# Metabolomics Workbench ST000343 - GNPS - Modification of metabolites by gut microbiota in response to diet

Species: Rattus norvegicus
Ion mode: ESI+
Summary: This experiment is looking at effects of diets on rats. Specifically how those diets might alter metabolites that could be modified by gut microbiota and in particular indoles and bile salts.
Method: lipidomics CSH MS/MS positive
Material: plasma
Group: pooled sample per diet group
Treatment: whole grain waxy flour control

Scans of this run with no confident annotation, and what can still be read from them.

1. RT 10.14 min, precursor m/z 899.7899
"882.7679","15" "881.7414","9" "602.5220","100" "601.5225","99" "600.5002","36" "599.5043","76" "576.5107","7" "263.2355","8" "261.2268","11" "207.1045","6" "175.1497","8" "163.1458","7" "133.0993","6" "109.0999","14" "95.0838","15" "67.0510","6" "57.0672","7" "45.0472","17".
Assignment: Tentative composition C57H104NO6+. The selected precursor is its M+1 isotope peak.

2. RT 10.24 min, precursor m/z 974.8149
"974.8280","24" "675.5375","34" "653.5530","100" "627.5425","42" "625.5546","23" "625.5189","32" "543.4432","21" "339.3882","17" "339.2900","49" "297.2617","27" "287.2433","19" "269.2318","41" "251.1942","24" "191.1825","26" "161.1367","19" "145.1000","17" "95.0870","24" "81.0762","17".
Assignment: Tentative composition C63H108NO6+.

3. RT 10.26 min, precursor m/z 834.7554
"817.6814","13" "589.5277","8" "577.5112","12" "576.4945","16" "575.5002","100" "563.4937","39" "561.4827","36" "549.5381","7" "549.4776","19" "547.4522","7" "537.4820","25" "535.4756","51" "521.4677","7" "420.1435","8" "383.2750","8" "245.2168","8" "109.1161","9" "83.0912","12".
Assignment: C52H100NO6+; most likely C52H96O6 as [M+NH4]+. No structure assigned.

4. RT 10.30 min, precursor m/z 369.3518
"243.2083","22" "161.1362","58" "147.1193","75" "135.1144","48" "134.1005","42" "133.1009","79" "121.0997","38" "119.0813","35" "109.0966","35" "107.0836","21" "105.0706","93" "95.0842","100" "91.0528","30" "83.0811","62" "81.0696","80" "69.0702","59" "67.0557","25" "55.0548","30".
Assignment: The ion is C27H45+. This scan alone may not settle the call. Some main peaks are unassigned, so the spectrum may be mixed.

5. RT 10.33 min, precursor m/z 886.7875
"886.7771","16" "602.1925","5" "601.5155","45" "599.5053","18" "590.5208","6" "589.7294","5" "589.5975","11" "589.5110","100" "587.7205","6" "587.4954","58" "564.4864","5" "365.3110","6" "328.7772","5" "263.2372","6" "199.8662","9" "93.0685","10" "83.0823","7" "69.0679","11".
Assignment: The ion is C56H104NO6+.

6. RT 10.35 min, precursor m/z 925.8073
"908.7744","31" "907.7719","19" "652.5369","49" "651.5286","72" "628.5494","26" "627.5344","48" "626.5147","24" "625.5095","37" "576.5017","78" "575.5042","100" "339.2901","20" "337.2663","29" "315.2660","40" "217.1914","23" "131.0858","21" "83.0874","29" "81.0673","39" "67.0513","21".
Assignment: The ion is C59H106NO6+. The selected precursor is its M+1 isotope peak.

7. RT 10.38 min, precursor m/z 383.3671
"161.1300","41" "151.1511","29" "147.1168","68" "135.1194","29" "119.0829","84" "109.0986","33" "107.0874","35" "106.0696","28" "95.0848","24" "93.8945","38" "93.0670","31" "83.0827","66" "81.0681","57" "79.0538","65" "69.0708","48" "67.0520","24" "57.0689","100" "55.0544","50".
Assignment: Tentative composition C28H47+. Possibly formed in the source. Some main peaks are unassigned, so the spectrum may be mixed.

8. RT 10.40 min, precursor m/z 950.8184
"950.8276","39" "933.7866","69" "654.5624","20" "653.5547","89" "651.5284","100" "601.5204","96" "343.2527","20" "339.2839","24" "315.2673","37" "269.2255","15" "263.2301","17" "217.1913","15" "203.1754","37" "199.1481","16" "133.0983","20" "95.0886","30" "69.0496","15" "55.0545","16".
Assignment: The ion is C61H108NO6+.

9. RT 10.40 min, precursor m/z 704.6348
"383.3654","100"[C28H47+] "327.3028","9"[C24H39+] "259.2377","11" "257.2273","9" "256.2202","7" "247.2332","6" "243.1966","7" "201.1619","7" "177.0997","7" "175.1562","11" "161.1278","12" "149.1252","15" "147.1146","18" "135.1141","10" "109.0932","6" "97.0979","11" "95.0932","7" "91.0536","8"[C7H7+].
Assignment: Likely SE 28:1/20:4, CCC=CCC=CCC=CCC=CCCCCCCC(=O)OC1CCC2(C)C(=CCC3C2CCC2(C)C(C(C)CCC(C)C(C)C)CCC32)C1 or a close isomer (C48H78O2, [M+NH4]+). Class: Steroids and steroid derivatives.
Candidates for C48H78O2 [M+NH4]+, with the chance of each: SE 28:1/20:4, CCC=CCC=CCC=CCC=CCCCCCCC(=O)OC1CCC2(C)C(=CCC3C2CCC2(C)C(C(C)CCC(C)C(C)C)CCC32)C1, p=23%; CCCCCC=CCC=CCC=CCCCCCCC(=O)OC1CCC2(C)C(=CCC3C2CCC2(C)C(C(C)C=CC(C)C(C)C)CCC32)C1, p=21%; CCC=CCC=CCC=CCC=CCCCCCC(=O)OC1CCC2(C)C(=CCC3C2CCC2(C)C(C(C)CCC(CC)C(C)C)CCC32)C1, p=8%; CCC=CCC=CCC=CCCCCCCCCC(=O)OC1CCC2(C)C(=CCC3C2CCC2(C)C(C(C)C=CC(CC)C(C)C)CCC32)C1, p=7%; none of these, p=41%

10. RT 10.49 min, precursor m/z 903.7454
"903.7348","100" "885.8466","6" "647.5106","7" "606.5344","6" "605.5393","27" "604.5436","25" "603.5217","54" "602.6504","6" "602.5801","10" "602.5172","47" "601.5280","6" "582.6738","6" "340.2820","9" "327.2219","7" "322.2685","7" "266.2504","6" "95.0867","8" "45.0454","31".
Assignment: Tentative composition C57H100NaO6+. This ion alone may not settle the call. Some main peaks are unassigned, so the spectrum may be mixed.

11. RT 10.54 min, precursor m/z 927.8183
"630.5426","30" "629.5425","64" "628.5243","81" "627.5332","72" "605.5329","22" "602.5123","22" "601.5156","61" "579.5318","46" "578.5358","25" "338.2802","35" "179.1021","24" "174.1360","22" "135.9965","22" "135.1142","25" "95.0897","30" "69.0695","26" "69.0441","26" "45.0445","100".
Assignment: Tentative composition C59H108NO6+. The selected precursor is its M+1 isotope peak.

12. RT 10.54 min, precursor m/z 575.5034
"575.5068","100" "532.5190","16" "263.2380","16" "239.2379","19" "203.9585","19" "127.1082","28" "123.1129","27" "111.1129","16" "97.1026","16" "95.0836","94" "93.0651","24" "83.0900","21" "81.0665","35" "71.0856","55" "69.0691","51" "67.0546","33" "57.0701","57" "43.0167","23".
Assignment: Formula: undetermined. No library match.

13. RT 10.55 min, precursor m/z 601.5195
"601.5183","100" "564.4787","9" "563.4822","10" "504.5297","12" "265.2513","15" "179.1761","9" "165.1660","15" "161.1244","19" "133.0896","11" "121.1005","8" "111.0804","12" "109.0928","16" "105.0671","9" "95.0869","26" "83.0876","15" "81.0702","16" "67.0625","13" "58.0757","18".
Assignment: Tentative composition C39H69O4+.

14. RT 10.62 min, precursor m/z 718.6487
"451.4073","5" "397.3827","100"[C29H49+] "301.2799","4" "275.2639","6" "243.2178","4" "217.1952","6"[C16H25+] "203.1826","7" "189.1638","12"[C14H21+] "175.1469","8"[C13H19+] "161.1272","8" "157.1531","5" "149.1280","21" "147.1196","9" "133.1041","5" "121.1009","8"[C9H13+] "119.0810","4" "99.1121","5" "83.0815","5".
Assignment: C49H84NO2+; most likely C49H80O2 as [M+NH4]+. No structure assigned. Class: Steroids and steroid derivatives.

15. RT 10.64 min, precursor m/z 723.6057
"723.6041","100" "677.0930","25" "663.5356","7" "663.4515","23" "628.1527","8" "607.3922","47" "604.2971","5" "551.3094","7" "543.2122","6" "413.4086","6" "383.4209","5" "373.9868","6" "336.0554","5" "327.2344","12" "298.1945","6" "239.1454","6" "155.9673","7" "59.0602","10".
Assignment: The ion is C49H80NaO2+. This ion alone may not settle the call.

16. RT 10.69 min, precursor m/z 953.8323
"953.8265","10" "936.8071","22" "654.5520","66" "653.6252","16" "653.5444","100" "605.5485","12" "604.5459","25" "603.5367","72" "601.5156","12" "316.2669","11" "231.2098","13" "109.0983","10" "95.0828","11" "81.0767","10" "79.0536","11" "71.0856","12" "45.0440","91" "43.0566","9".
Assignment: Tentative composition C61H110NO6+. The selected precursor is its M+1 isotope peak.

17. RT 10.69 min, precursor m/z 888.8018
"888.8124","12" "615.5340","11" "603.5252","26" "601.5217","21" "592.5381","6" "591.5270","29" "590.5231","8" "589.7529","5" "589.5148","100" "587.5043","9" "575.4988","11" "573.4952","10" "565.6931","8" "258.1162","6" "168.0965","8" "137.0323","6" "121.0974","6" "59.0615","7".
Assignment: The ion is C56H106NO6+.

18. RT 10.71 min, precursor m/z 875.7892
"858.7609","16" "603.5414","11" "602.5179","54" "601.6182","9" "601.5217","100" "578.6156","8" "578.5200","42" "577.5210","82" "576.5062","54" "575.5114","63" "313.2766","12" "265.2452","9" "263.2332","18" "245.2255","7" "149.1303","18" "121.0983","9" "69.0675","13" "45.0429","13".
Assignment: Tentative composition C55H104NO6+. The selected precursor is its M+1 isotope peak.

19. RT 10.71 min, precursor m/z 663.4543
"663.4475","38"[C42H64O4P+ precursor] "630.2969","3" "610.8069","4" "607.6103","3" "607.5123","7" "607.3880","99"[C38H56O4P+ (C4H8 lost)] "552.6598","4" "551.8672","4" "551.6283","4" "551.4931","5" "551.3254","84"[C34H48O4P+ (C8H16 lost)] "500.3517","4" "496.2535","6" "495.2605","100" "439.1981","19" "383.1401","10"[C22H24O4P+] "375.9910","4" "57.0656","8".
Assignment: The ion is C42H64O4P+. Class: Organic phosphoric acids and derivatives. This scan alone may not settle the call.

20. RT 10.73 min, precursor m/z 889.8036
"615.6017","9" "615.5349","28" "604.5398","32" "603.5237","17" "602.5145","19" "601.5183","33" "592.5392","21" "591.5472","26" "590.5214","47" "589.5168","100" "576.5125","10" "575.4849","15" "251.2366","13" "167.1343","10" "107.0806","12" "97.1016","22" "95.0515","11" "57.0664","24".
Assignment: Tentative composition C56H106NO6+.

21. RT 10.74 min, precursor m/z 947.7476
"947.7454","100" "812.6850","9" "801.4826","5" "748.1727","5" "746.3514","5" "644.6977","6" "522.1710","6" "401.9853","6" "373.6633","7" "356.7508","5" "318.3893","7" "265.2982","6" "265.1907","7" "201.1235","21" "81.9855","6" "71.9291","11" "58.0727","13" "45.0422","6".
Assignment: The ion is C59H104KO6+. This ion alone may not settle the call.

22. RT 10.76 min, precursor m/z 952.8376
"952.8296","33"[C61H110NO6+ precursor] "935.8192","21" "655.5695","13" "654.5419","14"[C42H72NO4+] "653.5575","100" "604.5229","19" "603.5311","77"[C39H71O4+] "371.2942","10"[C25H39O2+] "339.2943","16" "315.2654","24" "297.2561","12"[C22H33+] "284.2896","10" "215.1802","16" "189.1628","17"[C14H21+] "105.0680","14" "83.0846","13"[C6H11+] "71.0814","22" "45.0473","16".
Assignment: The ion is C61H110NO6+. This scan alone may not settle the call.

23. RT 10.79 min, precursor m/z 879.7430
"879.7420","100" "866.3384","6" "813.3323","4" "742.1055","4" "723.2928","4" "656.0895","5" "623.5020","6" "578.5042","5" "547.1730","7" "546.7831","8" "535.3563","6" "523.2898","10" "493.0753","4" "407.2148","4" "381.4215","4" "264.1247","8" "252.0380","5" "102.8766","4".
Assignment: The ion is C55H100NaO6+. This ion alone may not settle the call.

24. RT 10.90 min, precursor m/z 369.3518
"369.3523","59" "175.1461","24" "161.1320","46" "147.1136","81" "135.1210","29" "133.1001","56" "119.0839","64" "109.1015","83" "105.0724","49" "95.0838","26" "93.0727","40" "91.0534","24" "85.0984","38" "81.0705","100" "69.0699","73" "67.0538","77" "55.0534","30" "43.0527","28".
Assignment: Formula: undetermined. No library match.

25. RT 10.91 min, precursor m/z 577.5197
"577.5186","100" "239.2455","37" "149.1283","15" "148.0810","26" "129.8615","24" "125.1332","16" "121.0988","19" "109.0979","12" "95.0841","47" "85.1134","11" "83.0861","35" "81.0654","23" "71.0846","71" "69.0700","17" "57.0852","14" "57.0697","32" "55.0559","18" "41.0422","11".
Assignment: The ion is C37H69O4+.
